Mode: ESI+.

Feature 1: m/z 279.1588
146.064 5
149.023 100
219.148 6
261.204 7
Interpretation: Ion C16H23O4+, likely [M+H]+ of C16H22O4; structure open. Likely class: Benzene and substituted derivatives. A better scan would help confirm this. Eluted at 3.4 min.
Chance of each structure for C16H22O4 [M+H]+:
  Dibutyl phthalate, CCCCOC(=O)c1ccccc1C(=O)OCCCC, p=0.18
  Diisobutyl phthalate, CC(C)COC(=O)c1ccccc1C(=O)OCC(C)C, p=0.08
  Octyl hydrogen phthalate, CCCCCCCCOC(=O)c1ccccc1C(=O)O, p=0.05
  none of these, p=0.69

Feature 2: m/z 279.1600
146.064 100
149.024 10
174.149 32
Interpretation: Ion formula probably C16H23O4+. A better scan would help confirm this. Some main peaks are unassigned, so the spectrum may be mixed. Eluted at 3.0 min.

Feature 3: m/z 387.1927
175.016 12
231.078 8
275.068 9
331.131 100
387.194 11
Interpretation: Candidate ion formulas, none certain: C19H32O6P+ 0.60; C24H28NaO3+ 0.09. Under C19H32O6P+: main product ions: 331.131 C15H24O6P+, 175.016 C6H8O4P+. Losses from the precursor: C4H8 to 331.131. Eluted at 3.8 min.

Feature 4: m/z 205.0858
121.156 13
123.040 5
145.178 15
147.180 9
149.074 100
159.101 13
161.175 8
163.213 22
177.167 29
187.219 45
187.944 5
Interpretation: Ion formula probably C12H13O3+. A better scan would help confirm this. Some main peaks are unassigned, so the spectrum may be mixed. Eluted at 3.3 min.

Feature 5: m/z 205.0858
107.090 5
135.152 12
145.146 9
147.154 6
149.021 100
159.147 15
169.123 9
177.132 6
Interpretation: Ion formula probably C12H13O3+. A better scan would help confirm this. Some main peaks are unassigned, so the spectrum may be mixed. Eluted at 3.4 min.

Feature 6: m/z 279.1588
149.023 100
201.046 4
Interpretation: Ion C16H23O4+, likely [M+H]+ of C16H22O4; structure open. Eluted at 3.6 min.
Chance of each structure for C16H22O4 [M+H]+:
  Dibutyl phthalate, CCCCOC(=O)c1ccccc1C(=O)OCCCC, p=0.30
  Diisobutyl phthalate, CC(C)COC(=O)c1ccccc1C(=O)OCC(C)C, p=0.08
  MEHP, CCCCC(CC)COC(=O)c1ccccc1C(=O)O, p=0.05
  Octyl hydrogen phthalate, CCCCCCCCOC(=O)c1ccccc1C(=O)O, p=0.05
  none of these, p=0.52

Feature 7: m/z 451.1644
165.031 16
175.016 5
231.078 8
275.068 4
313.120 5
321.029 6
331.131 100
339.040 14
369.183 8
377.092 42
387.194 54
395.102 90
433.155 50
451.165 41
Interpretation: Candidate ion formulas, none certain: C19H33O8P2+ 0.68; C24H29NaO5P+ 0.09. If right, neutral C19H32O8P2, [M+H]+. Losses from the precursor: H2O to 433.155, C4H8 to 395.102. Eluted at 3.4 min.

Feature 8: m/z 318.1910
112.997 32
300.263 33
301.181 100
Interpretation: Ion formula probably C15H28NO6+. A better scan would help confirm this. Some main peaks are unassigned, so the spectrum may be mixed. Eluted at 3.7 min.

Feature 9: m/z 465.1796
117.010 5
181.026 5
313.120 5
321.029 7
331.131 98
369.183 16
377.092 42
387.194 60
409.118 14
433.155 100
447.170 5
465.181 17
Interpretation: Candidate ion formulas, none certain: C20H35O8P2+ 0.82. If right, neutral C20H34O8P2, [M+H]+. Under C20H35O8P2+: fragments: 433.155 C19H31O7P2+, 409.118 C16H27O8P2+, 377.092 C15H23O7P2+, 369.183 C19H30O5P+. Losses from the precursor: CH4O to 433.155, C4H8 to 409.118. Eluted at 3.8 min.

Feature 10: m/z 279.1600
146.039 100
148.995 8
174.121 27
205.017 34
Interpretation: Ion formula probably C16H23O4+. A better scan would help confirm this. Some main peaks are unassigned, so the spectrum may be mixed. Eluted at 3.0 min.

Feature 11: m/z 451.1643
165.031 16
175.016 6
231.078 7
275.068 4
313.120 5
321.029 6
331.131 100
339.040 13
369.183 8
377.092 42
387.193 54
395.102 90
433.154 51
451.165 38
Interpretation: Candidate ion formulas, none certain: C19H33O8P2+ 0.76; C24H29NaO5P+ 0.09. If right, neutral C19H32O8P2, [M+H]+. Under C19H33O8P2+: main product ions: 433.154 C19H31O7P2+, 395.102 C15H25O8P2+, 377.092 C15H23O7P2+. Losses from the precursor: H2O to 433.154, C4H8 to 395.102. Eluted at 3.8 min.

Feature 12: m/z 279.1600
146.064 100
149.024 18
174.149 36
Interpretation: Ion formula probably C16H23O4+. A better scan would help confirm this. Eluted at 2.9 min.

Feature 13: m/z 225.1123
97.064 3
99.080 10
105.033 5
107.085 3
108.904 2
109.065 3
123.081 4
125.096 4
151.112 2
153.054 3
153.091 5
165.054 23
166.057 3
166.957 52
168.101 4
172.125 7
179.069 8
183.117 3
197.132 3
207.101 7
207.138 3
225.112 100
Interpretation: Small ions: 125.096 C8H13O+, 123.081 C8H11O+, 99.080 C6H11O+. Eluted at 3.7 min.

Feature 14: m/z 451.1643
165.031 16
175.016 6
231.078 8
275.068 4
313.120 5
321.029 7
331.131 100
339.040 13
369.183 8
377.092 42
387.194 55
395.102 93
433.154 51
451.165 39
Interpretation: Candidate ion formulas, none certain: C19H33O8P2+ 0.74. If right, neutral C19H32O8P2, [M+H]+. Under C19H33O8P2+: fragment formulas: 433.154 C19H31O7P2+, 395.102 C15H25O8P2+. Losses from the precursor: H2O to 433.154, C4H8 to 395.102. Eluted at 3.6 min.

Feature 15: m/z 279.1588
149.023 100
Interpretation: [M+H]+ of C16H22O4; a weak lead is Dibutyl phthalate, CCCCOC(=O)c1ccccc1C(=O)OCCCC or something close to it. Likely class: Benzene and substituted derivatives. Eluted at 3.8 min.
Chance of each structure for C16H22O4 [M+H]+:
  Dibutyl phthalate, CCCCOC(=O)c1ccccc1C(=O)OCCCC, p=0.52
  Diisobutyl phthalate, CC(C)COC(=O)c1ccccc1C(=O)OCC(C)C, p=0.05
  none of these, p=0.43

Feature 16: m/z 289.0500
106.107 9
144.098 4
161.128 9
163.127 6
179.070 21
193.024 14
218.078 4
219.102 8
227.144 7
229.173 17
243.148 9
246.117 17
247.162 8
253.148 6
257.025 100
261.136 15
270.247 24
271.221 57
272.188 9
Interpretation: Losses from the precursor: CH4O to 257.025. Eluted at 3.1 min.

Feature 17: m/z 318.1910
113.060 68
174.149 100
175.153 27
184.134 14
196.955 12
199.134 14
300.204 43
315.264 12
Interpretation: Fragment formulas: 184.134 C10H18NO2+, 174.149 C9H20NO2+, 113.060 C6H9O2+. Ion formula probably C15H28NO6+. Eluted at 3.7 min.
Chance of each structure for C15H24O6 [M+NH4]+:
  2-[2-(2-prop-2-enoyloxypropoxy)propoxy]propyl prop-2-enoate, C=CC(=O)OCC(C)OCC(C)OCC(C)OC(=O)C=C, p=0.12
  none of these, p=0.88

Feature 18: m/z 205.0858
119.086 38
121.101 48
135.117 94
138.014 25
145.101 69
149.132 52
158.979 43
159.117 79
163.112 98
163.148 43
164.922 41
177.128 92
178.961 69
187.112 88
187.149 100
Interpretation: Ion formula probably C12H13O3+. A better scan would help confirm this. Eluted at 3.4 min.

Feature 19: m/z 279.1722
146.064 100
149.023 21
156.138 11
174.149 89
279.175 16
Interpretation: Small ions: 174.149 C9H20NO2+, 156.138 C9H18NO+. Eluted at 3.2 min.

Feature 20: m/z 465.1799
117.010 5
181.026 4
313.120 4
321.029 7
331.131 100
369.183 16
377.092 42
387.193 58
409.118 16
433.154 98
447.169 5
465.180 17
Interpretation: Candidate ion formulas, none certain: C20H35O8P2+ 0.79. If right, neutral C20H34O8P2, [M+H]+. Losses from the precursor: CH4O to 433.154, C4H8 to 409.118. Eluted at 3.6 min.

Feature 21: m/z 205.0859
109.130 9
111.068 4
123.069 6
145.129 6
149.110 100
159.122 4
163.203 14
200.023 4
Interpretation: Ion formula probably C12H13O3+. A better scan would help confirm this. Some main peaks are unassigned, so the spectrum may be mixed. Eluted at 3.7 min.

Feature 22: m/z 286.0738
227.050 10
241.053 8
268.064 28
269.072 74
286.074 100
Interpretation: Assigned ions: 268.064 C15H11ClN3+, 241.053 C14H10ClN2+. Tentatively 7-chloro-4-hydroxy-5-phenyl-3H-1,4-benzodiazepin-2-imine, N=C1CN(O)C(c2ccccc2)=c2cc(Cl)ccc2=N1 (C15H12ClN3O, [M+H]+). Likely class: Benzodiazepines. Eluted at 3.3 min.
Chance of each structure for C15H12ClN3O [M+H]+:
  7-chloro-4-hydroxy-5-phenyl-3H-1,4-benzodiazepin-2-imine, N=C1CN(O)C(c2ccccc2)=c2cc(Cl)ccc2=N1, p=0.50
  ONC1=Nc2ccc(Cl)cc2C(c2ccccc2)=NC1, p=0.27
  none of these, p=0.23

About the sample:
Organism or sample type: Homo sapiens
Mass spectrometer: LTQ Velos ETD
Study design: Cerebrospinal fluid from patients with undiagnosed diseases, their relatives and a reference population of people with no known metabolic disease was analysed by lipidomics and metabolomics. Each patient is compared against the reference population to find outlying metabolites and lipids.
Material: cerebrospinal fluid
Clinical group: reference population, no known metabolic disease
Method: LC-MS/MS lipidomics, positive mode
Dataset: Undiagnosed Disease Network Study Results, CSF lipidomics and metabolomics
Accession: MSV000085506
